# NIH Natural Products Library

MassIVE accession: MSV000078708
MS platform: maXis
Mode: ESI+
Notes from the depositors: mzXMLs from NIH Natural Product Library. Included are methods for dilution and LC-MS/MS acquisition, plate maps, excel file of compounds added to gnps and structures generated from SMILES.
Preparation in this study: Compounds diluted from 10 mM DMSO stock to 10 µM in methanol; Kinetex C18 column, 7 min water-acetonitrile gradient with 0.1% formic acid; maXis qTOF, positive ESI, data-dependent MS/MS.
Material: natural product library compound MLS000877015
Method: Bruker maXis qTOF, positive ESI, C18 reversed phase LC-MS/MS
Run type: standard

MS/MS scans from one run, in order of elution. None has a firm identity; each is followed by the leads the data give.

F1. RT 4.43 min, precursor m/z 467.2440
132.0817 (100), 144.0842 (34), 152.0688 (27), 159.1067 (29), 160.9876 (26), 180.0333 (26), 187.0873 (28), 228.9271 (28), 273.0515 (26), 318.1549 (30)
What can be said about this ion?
Ion formula probably C29H31N4O2+. A better scan would help confirm this. Some main peaks are unassigned, so the spectrum may be mixed.

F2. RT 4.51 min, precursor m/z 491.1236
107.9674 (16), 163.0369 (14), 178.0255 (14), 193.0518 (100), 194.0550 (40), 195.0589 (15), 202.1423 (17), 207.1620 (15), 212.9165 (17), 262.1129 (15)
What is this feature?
[M+H]+ of C23H23ClN2O8, probably COc1cc(OC)c(NC(=O)C2CCC(=O)N2C2OC(=O)c3c2ccc(OC)c3OC)cc1Cl. Class: Carboxylic acids and derivatives.
Candidates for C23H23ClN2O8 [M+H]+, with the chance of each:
COc1cc(OC)c(NC(=O)C2CCC(=O)N2C2OC(=O)c3c2ccc(OC)c3OC)cc1Cl: 83%
none of these: 17%
Annotated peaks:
178.0255: C6H9ClNO3+
163.0369: C4H7N2O5+

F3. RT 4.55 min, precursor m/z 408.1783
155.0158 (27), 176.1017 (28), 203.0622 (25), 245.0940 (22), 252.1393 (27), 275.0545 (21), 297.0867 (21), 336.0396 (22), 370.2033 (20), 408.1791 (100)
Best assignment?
The ion is C22H27NNaO5+. Another ion of the same compound would help confirm this.

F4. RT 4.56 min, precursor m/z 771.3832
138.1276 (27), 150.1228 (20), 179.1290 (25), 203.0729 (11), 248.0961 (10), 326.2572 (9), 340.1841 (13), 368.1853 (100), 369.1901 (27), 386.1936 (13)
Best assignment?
Ion formula probably C44H55N2O10+. Another ion of the same compound would help confirm this.
Annotated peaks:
368.1853: C22H26NO4+
179.1290: C8H19O4+
138.1276: C9H16N+

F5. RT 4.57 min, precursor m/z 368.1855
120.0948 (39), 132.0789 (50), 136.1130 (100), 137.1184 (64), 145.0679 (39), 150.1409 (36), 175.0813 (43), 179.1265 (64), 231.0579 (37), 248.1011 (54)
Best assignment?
The ion is C22H26NO4+.
Candidates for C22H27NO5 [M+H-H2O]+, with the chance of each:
Cc1cc(=O)oc2c(C)c(OCC(=O)N3CCC4(O)CCCCC4C3)ccc12: 30%
CCc1cc(=O)oc2cc(OCC(=O)N3CCC4(O)CCCCC4C3)ccc12: 22%
Cc1c(C)c2ccc(OCC(=O)N3CCC4(O)CCCCC4C3)cc2oc1=O: 11%
none of these: 37%
Annotated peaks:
179.1265: C8H19O4+
136.1130: C9H14N+

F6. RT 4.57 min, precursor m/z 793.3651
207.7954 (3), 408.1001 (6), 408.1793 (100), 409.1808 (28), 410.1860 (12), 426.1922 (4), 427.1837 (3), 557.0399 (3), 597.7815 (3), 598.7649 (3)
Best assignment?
Tentatively Cc1c(C)c2ccc(OCC(=O)N3CCC4(O)CCCCC4C3)cc2oc1=O or a related isomer (C22H27NO5, [2M+Na]+). Another ion of the same compound would help confirm this.

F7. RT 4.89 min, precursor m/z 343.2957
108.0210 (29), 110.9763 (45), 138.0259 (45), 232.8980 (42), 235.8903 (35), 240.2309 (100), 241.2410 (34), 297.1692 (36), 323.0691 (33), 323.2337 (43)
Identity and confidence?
Ion formula probably C19H39N2O3+. Some main peaks are unassigned, so the spectrum may be mixed.

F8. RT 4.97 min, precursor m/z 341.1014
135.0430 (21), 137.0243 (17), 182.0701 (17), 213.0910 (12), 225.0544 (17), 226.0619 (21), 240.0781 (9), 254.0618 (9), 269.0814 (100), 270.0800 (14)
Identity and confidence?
Likely formula C19H16O6 ([M+H]+, ion C19H17O6+). Class: Isoflavonoids.
Candidates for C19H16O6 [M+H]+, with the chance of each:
2-[4-(4-methoxyphenyl)-2-oxochromen-7-yl]oxypropanoic acid, COc1ccc(-c2cc(=O)oc3cc(OC(C)C(=O)O)ccc23)cc1: 44%
none of these: 56%
Annotated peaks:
269.0814: C16H13O4+ loss of C3H4O2
225.0544: C14H9O3+
213.0910: C14H13O2+
137.0243: C7H5O3+
135.0430: C8H7O2+

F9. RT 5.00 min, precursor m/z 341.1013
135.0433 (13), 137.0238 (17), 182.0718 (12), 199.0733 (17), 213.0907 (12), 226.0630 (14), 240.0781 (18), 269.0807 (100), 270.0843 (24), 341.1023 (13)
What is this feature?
Likely formula C19H16O6 ([M+H]+, ion C19H17O6+). Class: Isoflavonoids.
Candidates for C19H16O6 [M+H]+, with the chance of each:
2-[4-(4-methoxyphenyl)-2-oxochromen-7-yl]oxypropanoic acid, COc1ccc(-c2cc(=O)oc3cc(OC(C)C(=O)O)ccc23)cc1: 38%
none of these: 62%
Annotated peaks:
341.1023: C19H17O6+ (precursor)
269.0807: C16H13O4+ loss of C3H4O2
213.0907: C14H13O2+
137.0238: C7H5O3+
135.0433: C8H7O2+

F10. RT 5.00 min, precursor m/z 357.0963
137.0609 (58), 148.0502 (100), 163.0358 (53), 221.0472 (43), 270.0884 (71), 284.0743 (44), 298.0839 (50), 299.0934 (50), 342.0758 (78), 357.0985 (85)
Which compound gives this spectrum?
Likely formula C19H16O7 ([M+H]+, ion C19H17O7+).

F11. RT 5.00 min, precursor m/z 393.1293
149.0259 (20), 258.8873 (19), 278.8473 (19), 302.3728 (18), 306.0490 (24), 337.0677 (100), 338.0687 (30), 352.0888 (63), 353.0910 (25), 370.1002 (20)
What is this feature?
Ion formula probably C21H22NaO6+. Another ion of the same compound would help confirm this. Some main peaks are unassigned, so the spectrum may be mixed.

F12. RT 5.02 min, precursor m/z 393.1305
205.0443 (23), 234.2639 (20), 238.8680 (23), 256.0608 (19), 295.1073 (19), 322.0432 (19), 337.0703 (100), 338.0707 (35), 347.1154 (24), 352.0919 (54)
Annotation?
Ion formula probably C21H22NaO6+. Some main peaks are unassigned, so the spectrum may be mixed.

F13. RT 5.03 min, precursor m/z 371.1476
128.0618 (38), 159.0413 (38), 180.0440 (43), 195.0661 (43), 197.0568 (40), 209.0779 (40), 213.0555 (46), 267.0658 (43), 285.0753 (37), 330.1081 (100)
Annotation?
Ion formula probably C21H23O6+.
Annotated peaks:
285.0753: C16H13O5+ loss of C5H10O
267.0658: C16H11O4+
213.0555: C13H9O3+
195.0661: C10H11O4+

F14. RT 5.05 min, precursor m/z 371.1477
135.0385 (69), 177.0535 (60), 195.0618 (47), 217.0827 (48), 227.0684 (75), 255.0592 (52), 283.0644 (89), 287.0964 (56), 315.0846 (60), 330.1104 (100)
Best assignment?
Ion formula probably C21H23O6+. Some main peaks are unassigned, so the spectrum may be mixed.

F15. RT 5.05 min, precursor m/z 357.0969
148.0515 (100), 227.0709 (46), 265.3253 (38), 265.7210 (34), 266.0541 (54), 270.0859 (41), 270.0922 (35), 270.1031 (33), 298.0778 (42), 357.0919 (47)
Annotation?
The ion is C19H17O7+. A better scan would help confirm this. Some main peaks are unassigned, so the spectrum may be mixed.

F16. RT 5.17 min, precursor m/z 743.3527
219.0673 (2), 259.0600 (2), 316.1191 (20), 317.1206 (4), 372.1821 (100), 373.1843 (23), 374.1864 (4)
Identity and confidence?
Tentatively CCc1cc(=O)oc2c3c(cc(OCC(=O)NC4CC4)c12)OC(C)(C)CC3 or a related isomer (C21H25NO5, [2M+H]+). Another ion of the same compound would help confirm this.
Annotated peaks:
372.1821: C21H26NO5+
316.1191: C17H18NO5+

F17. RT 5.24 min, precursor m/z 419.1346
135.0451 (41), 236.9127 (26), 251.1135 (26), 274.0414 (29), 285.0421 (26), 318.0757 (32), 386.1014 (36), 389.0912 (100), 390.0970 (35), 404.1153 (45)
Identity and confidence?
Likely formula C21H22O9 ([M+H]+, ion C21H23O9+).

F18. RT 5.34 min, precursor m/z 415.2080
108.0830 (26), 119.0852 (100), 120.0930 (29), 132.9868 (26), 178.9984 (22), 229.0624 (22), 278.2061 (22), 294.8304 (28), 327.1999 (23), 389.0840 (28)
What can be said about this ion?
The ion is C22H32NaO6+. A better scan would help confirm this.

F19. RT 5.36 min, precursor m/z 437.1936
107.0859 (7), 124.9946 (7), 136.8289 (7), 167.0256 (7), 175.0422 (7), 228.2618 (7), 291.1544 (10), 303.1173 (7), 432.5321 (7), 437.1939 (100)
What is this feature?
Ion formula probably C24H30NaO6+. A better scan would help confirm this.

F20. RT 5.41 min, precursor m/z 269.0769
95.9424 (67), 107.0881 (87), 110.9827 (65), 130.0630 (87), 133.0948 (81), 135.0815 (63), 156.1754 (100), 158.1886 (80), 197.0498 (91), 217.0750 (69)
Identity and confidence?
Ion formula probably C16H13O4+. A better scan would help confirm this. Some main peaks are unassigned, so the spectrum may be mixed.

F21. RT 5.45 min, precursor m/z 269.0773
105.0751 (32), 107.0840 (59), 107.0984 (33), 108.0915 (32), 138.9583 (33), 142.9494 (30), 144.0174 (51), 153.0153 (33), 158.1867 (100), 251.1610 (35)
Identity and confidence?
Ion formula probably C16H13O4+. A better scan would help confirm this. Some main peaks are unassigned, so the spectrum may be mixed.

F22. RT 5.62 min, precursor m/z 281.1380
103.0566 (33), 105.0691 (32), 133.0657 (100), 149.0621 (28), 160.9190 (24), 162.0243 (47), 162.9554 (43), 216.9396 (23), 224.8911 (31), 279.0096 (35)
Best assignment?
Ion formula probably C15H21O5+. A better scan would help confirm this. Some main peaks are unassigned, so the spectrum may be mixed.

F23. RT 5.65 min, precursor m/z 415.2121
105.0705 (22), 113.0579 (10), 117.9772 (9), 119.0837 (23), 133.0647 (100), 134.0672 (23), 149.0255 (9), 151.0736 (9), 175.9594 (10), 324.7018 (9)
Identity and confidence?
Ion formula probably C24H31O6+. A better scan would help confirm this.
Candidates, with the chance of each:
Schizandrin, COc1cc2c(c(OC)c1OC)-c1c(cc(OC)c(OC)c1OC)CC(C)(O)C(C)C2 as [M+H-H2O]+: 6%
CCc1ccc(C2OC3COC(c4ccc(CC)cc4)OC3C(C(O)CO)O2)cc1 as [M+H]+: 4%
Dimethyldibenzylidene sorbitol, Cc1ccc(C2OC3COC(c4ccc(C)c(C)c4)OC3C(C(O)CO)O2)cc1C as [M+H]+: 4%
none of these: 86%
Annotated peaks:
149.0255: C8H5O3+
133.0647: C9H9O+
105.0705: C8H9+

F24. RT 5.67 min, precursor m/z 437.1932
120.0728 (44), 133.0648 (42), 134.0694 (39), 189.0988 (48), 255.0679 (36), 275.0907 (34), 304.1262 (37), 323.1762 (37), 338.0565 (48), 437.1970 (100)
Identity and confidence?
Ion formula probably C24H30NaO6+. Another ion of the same compound would help confirm this.

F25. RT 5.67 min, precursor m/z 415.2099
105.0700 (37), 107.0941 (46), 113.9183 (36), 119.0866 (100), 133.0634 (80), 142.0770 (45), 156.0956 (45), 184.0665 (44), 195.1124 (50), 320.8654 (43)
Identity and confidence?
Ion formula probably C24H31O6+. A better scan would help confirm this.
Candidates, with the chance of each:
Schizandrin, COc1cc2c(c(OC)c1OC)-c1c(cc(OC)c(OC)c1OC)CC(C)(O)C(C)C2 as [M+H-H2O]+: 6%
CCc1ccc(C2OC3COC(c4ccc(CC)cc4)OC3C(C(O)CO)O2)cc1 as [M+H]+: 4%
Dimethyldibenzylidene sorbitol, Cc1ccc(C2OC3COC(c4ccc(C)c(C)c4)OC3C(C(O)CO)O2)cc1C as [M+H]+: 4%
none of these: 86%
Annotated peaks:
133.0634: C9H9O+
119.0866: C9H11+
105.0700: C8H9+

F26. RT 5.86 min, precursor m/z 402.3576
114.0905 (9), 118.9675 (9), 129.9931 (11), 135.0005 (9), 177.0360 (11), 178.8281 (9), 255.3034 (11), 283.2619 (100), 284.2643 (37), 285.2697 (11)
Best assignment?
Ion formula probably C23H48NO4+.
Annotated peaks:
283.2619: C18H35O2+
255.3034: C18H39+
114.0905: C6H12NO+

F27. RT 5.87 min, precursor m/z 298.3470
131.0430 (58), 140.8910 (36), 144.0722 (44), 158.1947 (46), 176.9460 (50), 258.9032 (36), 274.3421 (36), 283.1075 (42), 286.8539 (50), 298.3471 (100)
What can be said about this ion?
Ion formula probably C20H44N+. A better scan would help confirm this. Some main peaks are unassigned, so the spectrum may be mixed.

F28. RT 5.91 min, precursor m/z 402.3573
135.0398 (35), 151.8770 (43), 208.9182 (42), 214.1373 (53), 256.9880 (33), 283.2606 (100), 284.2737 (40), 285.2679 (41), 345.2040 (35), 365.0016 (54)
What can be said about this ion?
Ion formula probably C23H48NO4+. A better scan would help confirm this. Some main peaks are unassigned, so the spectrum may be mixed.

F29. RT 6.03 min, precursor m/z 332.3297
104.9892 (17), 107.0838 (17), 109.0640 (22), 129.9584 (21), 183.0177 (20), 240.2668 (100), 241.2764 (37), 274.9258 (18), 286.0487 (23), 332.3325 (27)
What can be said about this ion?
Benzyl-dimethyl-tetradecylammonium, CCCCCCCCCCCCCC[N+](C)(C)Cc1ccccc1 or a close isomer (C23H42N, [M]+). Some main peaks are unassigned, so the spectrum may be mixed.

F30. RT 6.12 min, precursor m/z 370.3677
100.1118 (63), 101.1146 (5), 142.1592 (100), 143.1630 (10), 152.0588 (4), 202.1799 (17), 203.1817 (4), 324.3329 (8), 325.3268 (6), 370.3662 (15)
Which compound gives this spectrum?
Ion formula probably C23H48NO2+. A better scan would help confirm this.
Annotated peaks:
370.3662: C23H48NO2+ (precursor)
202.1799: C11H24NO2+
142.1592: C9H20N+
100.1118: C6H14N+

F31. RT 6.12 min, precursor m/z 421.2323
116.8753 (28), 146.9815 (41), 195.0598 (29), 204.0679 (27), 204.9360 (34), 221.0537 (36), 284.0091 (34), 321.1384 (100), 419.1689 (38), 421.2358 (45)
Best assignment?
Ion formula probably C18H39NaO7P+. Some main peaks are unassigned, so the spectrum may be mixed.

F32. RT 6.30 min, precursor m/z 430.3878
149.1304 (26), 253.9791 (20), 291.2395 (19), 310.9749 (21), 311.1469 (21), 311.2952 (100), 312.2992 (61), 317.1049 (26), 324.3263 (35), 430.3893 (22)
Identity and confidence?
Ion formula probably C25H52NO4+. A better scan would help confirm this. Some main peaks are unassigned, so the spectrum may be mixed.

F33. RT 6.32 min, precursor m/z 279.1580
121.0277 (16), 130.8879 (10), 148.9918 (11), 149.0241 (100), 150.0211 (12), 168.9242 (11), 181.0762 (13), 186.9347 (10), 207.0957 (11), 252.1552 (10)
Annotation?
Likely formula C16H22O4 ([M+H]+, ion C16H23O4+). Class: Benzene and substituted derivatives.
Candidates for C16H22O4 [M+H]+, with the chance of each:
Diisobutyl phthalate, CC(C)COC(=O)c1ccccc1C(=O)OCC(C)C: 9%
Dibutyl phthalate, CCCCOC(=O)c1ccccc1C(=O)OCCCC: 6%
Octyl hydrogen phthalate, CCCCCCCCOC(=O)c1ccccc1C(=O)O: 4%
Butyl isobutyl phthalate, CCCCOC(=O)c1ccccc1C(=O)OCC(C)C: 3%
none of these: 78%
Annotated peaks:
149.0241: C8H5O3+
121.0277: C7H5O2+

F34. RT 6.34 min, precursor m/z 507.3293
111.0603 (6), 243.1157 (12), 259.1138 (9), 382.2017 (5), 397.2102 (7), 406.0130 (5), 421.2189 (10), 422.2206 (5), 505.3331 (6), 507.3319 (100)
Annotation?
Ion formula probably C29H47O7+. A better scan would help confirm this.
